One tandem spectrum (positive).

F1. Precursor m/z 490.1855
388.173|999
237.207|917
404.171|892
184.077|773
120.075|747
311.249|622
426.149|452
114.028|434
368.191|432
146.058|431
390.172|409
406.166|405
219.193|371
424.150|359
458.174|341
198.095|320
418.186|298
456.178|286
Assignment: Not annotated. Retention time: 2.2 min.

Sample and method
Organism or sample type: Lyngbya sp.
MS platform: impact HD
Setting: Papua New Guinea
Shrimp association: shrimp
Latitude and longitude as deposited: 4.27 S, 152.34 E
Extract: dichloromethane-methanol (2:1)
Material: cyanobacterial biomass
Data set: Moorena bouillonii extracts
